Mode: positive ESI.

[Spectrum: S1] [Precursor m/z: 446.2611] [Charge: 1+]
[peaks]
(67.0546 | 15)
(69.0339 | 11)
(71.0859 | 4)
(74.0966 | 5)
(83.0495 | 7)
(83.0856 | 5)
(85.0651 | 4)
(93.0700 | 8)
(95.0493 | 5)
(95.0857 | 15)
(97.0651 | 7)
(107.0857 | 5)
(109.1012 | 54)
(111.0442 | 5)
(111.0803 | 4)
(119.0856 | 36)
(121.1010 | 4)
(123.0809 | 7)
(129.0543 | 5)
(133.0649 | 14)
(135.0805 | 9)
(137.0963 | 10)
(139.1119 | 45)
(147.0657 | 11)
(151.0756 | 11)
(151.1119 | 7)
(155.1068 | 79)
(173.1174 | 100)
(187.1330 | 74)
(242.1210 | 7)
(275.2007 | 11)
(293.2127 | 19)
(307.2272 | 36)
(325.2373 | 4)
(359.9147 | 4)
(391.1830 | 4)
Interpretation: Small ions: 173.1174 C9H17O3+, 155.1068 C9H15O2+, 151.1119 C10H15O+, 147.0657 C6H11O4+, 139.1119 C9H15O+, 137.0963 C9H13O+, 135.0805 C9H11O+, 123.0809 C8H11O+, 119.0856 C9H11+, 109.1012 C8H13+, 107.0857 C8H11+, 97.0651 C6H9O+, 95.0857 C7H11+, 93.0700 C7H9+, 83.0495 C5H7O+, 69.0339 C4H5O+, 67.0546 C5H7+. It comes off at 10.4 min.

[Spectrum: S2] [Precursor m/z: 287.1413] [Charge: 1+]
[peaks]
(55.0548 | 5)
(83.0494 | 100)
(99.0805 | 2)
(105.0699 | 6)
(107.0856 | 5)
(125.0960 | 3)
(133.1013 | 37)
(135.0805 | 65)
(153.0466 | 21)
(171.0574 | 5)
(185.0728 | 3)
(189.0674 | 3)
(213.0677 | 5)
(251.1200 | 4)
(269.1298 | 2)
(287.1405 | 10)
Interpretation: Formula candidates: C14H24O4P+ (score 0.76, explains 100%); C15H24ClO3+ (score 0.17, explains 100%). The first would be C14H23O4P as [M+H]+. Under C14H24O4P+: main product ions: 213.0677 C10H14O3P+, 135.0805 C9H11O+, 133.1013 C10H13+, 107.0856 C8H11+, 105.0699 C8H9+, 83.0494 C5H7O+, 55.0548 C4H7+. It comes off at 10.4 min.

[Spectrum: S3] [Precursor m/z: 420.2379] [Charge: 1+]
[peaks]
(59.0421 | 6)
(59.9302 | 6)
(70.8992 | 5)
(74.0966 | 11)
(91.8888 | 8)
(97.0650 | 7) = C6H9O+
(110.0137 | 7)
(119.0492 | 8) = C8H7O+
(137.0599 | 100) = C8H9O2+
(147.0436 | 10) = C9H7O2+
(155.1069 | 7) = C9H15O2+
(161.0596 | 20) = C10H9O2+
(162.0678 | 11) = C10H10O2+•
(163.0755 | 18) = C10H11O2+
(169.2157 | 6)
(174.0677 | 8)
(177.0916 | 13) = C11H13O2+
(189.0910 | 25) = C12H13O2+
(201.0902 | 11)
(293.1171 | 12)
(325.1454 | 15)
Interpretation: C23H34NO6+; most likely C23H30O6 as [M+NH4]+. No structure assigned. It comes off at 10.4 min.

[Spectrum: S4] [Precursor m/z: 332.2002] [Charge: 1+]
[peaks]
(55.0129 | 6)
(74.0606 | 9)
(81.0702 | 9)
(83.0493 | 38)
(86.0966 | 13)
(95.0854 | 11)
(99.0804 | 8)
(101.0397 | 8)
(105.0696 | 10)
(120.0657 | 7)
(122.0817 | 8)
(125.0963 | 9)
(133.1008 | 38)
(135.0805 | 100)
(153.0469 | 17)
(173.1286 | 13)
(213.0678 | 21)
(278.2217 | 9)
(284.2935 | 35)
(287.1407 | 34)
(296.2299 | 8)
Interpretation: Small ions: 173.1286 C8H17N2O2+, 135.0805 C9H11O+, 133.1008 C10H13+, 125.0963 C8H13O+, 122.0817 C4H12NO3+, 120.0657 C4H10NO3+, 105.0696 C8H9+, 99.0804 C6H11O+, 95.0854 C7H11+, 86.0966 C5H12N+, 83.0493 C5H7O+, 81.0702 C6H9+, 74.0606 C3H8NO+. It comes off at 10.4 min.

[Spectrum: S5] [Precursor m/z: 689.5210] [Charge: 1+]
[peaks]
(67.0547 | 21) = C5H7+
(71.0495 | 91) = C4H7O+
(71.0859 | 8) = C5H11+
(79.0544 | 6) = C6H7+
(81.0702 | 29) = C6H9+
(93.0699 | 14) = C7H9+
(95.0857 | 13) = C7H11+
(97.0649 | 5) = C6H9O+
(97.1014 | 7) = C7H13+
(98.9363 | 5)
(107.0856 | 8) = C8H11+
(109.1012 | 11) = C8H13+
(111.1056 | 5)
(119.0853 | 6) = C9H11+
(121.1008 | 6) = C9H13+
(123.1168 | 11) = C9H15+
(133.0227 | 6)
(133.1010 | 6) = C10H13+
(135.1171 | 20) = C10H15+
(149.1327 | 14) = C11H17+
(151.1126 | 11) = C10H15O+
(155.1070 | 22) = C9H15O2+
(155.1431 | 52) = C10H19O+
(159.1166 | 8) = C12H15+
(173.1176 | 32) = C9H17O3+
(177.1276 | 20) = C12H17O+
(195.1382 | 35) = C12H19O2+
(209.1543 | 8) = C13H21O2+
(222.7984 | 6)
(227.1644 | 100) = C13H23O3+
(277.2168 | 22) = C18H29O2+
(295.2282 | 14) = C18H31O3+
(353.1694 | 6)
(547.4568 | 7) = C31H63O7+ loss of C7H10O3
Interpretation: Best ion formula, uncertain: C38H73O10+. It comes off at 10.4 min.

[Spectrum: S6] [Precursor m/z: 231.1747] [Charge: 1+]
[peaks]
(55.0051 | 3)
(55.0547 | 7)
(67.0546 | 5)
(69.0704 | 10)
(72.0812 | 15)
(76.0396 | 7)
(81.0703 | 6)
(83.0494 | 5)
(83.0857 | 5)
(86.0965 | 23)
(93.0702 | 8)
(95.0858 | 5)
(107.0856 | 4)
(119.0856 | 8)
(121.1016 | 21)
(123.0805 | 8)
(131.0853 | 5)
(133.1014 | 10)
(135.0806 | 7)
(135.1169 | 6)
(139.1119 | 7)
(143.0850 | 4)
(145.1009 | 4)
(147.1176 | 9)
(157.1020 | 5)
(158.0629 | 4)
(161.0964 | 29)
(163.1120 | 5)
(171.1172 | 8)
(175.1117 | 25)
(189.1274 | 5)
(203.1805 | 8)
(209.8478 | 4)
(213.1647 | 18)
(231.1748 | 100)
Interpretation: Precursor loses H2O to 213.1647, CO to 203.1805, C3H6 to 189.1274, C4H8 to 175.1117. Small ions: 171.1172 C13H15+, 163.1120 C11H15O+, 157.1020 C12H13+, 147.1176 C11H15+, 145.1009 C11H13+, 139.1119 C9H15O+, 135.1169 C10H15+, 135.0806 C9H11O+, 133.1014 C10H13+, 131.0853 C10H11+, 123.0805 C8H11O+, 121.1016 C9H13+, 119.0856 C9H11+, 107.0856 C8H11+, 95.0858 C7H11+, 93.0702 C7H9+, 83.0857 C6H11+, 83.0494 C5H7O+, 81.0703 C6H9+, 69.0704 C5H9+, 67.0546 C5H7+, 55.0547 C4H7+. It comes off at 10.5 min.

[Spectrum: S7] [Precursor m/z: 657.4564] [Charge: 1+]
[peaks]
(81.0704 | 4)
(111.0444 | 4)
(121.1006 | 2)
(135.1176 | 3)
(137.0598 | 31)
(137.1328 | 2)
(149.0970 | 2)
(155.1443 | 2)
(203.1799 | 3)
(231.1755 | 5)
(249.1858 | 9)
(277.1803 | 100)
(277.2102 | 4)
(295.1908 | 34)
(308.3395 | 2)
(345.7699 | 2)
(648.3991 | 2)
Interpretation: Formula candidates: C36H65O10+ (score 0.36, explains 76%). It comes off at 10.5 min.

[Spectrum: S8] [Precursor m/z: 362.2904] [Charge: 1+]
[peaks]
(55.0548 | 7) = C4H7+
(67.0546 | 46) = C5H7+
(69.0703 | 6) = C5H9+
(71.0495 | 99) = C4H7O+
(71.0859 | 12) = C5H11+
(79.0545 | 6) = C6H7+
(81.0701 | 58) = C6H9+
(83.0857 | 12) = C6H11+
(93.0700 | 11) = C7H9+
(95.0856 | 12) = C7H11+
(97.1013 | 22) = C7H13+
(99.0805 | 12) = C6H11O+
(107.0856 | 13) = C8H11+
(109.1013 | 55) = C8H13+
(119.0856 | 8) = C9H11+
(121.1013 | 5) = C9H13+
(123.1169 | 26) = C9H15+
(125.0962 | 30) = C8H13O+
(133.1012 | 6) = C10H13+
(135.1167 | 8) = C10H15+
(137.0961 | 7) = C9H13O+
(149.1326 | 8) = C11H17+
(151.1118 | 9) = C10H15O+
(155.1068 | 91) = C9H15O2+
(155.1431 | 98) = C10H19O+
(161.1327 | 7) = C12H17+
(171.1020 | 12) = C9H15O3+ loss of C10H25NO2
(173.1174 | 100) = C9H17O3+ loss of C10H23NO2
(179.1432 | 6) = C12H19O+ loss of C7H21NO4
(187.1330 | 18) = C10H19O3+ loss of C9H21NO2
(189.1123 | 23) = C9H17O4+ loss of C10H23NO
(195.1382 | 8) = C12H19O2+ loss of C7H21NO3
(203.1278 | 7) = C10H19O4+ loss of C9H21NO
(259.2062 | 6) = C18H27O+ loss of CH13NO4
(277.2165 | 41) = C18H29O2+ loss of CH11NO3
(295.2268 | 6) = C18H31O3+ loss of CH9NO2
Interpretation: Tentatively the lipid FA 19:1;O3 (C19H36O5, [M+NH4]+). It comes off at 10.5 min.

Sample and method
Source given for the study: 818|Bacteroides thetaiotaomicron
Mass spectrometer: Q Exactive
Time: 72 h
Extract: C18 SPE, methanol-water (1:1)
Medium: PSB
Method: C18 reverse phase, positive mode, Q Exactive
Treatment: Pickles extract
Dataset: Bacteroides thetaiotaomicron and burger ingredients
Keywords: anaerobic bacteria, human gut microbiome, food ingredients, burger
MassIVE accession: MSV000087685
